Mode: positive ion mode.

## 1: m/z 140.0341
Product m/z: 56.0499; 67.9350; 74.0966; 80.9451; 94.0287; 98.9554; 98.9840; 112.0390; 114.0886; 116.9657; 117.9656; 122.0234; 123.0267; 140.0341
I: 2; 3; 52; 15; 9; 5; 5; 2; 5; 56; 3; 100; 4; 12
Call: Likely formula C6H5NO3 ([M+H]+, ion C6H6NO3+). It comes off at 1.0 min.

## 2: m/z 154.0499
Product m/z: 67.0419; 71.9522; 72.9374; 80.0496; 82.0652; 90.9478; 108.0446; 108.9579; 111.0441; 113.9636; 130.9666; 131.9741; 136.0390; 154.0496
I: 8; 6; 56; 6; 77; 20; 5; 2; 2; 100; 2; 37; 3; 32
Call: Likely inorganic or metal-containing ion. Estimated probability 0.80. It comes off at 2.4 min.

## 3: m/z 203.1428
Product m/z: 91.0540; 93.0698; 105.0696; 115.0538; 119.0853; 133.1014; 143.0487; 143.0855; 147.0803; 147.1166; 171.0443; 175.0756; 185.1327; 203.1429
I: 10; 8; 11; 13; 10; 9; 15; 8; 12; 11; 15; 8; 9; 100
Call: Ion formula C14H19O+; adduct and structure open. Estimated probability 0.92. It comes off at 4.2 min.
Structure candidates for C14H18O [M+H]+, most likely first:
Jasminaldehyde, CCCCCC(C=O)=Cc1ccccc1: 0.32
C=C(C)C1CCC2(C)C=CC(=O)C=C2C1: 0.05
something else: 0.63
Peak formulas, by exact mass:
m/z 91.0540 C7H7+
m/z 93.0698 C7H9+
m/z 105.0696 C8H9+ (C6H10O lost)
m/z 115.0538 C9H7+ (C5H12O lost)
m/z 119.0853 C9H11+ (C5H8O lost)
m/z 133.1014 C10H13+ (C4H6O lost)
m/z 143.0855 C11H11+ (C3H8O lost)
m/z 147.0803 C10H11O+ (C4H8 lost)
m/z 147.1166 C11H15+ (C3H4O lost)
m/z 185.1327 C14H17+ (H2O lost)
m/z 203.1429 precursor

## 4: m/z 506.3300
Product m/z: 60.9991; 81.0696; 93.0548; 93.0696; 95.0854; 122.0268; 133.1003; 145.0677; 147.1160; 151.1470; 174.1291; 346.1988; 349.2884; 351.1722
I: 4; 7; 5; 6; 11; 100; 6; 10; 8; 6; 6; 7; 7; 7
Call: Ion formula probably C29H48NO4S+. Estimated probability 0.53. It comes off at 5.2 min.
Peak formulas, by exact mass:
m/z 81.0696 C6H9+
m/z 93.0548 C3H9O3+
m/z 93.0696 C7H9+
m/z 95.0854 C7H11+
m/z 122.0268 C3H8NO2S+
m/z 133.1003 C10H13+
m/z 145.0677 C7H13OS+
m/z 147.1160 C11H15+
m/z 151.1470 C11H19+
m/z 349.2884 C26H37+

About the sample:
Species: Mus musculus
Instrument: Q Exactive
Method: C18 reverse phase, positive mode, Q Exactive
Treatment: MV
Extract: methanol-water (1:1)
Time: necropsy
Latitude and longitude as deposited: 42.06 N, 87.67 W
Strain: C57BL/6N
Material: stool
Sleep: ad libitum
Data set: ONR Primary - Stool
Tags: sleep, GNPS, ONR, Stool, Metabolomics
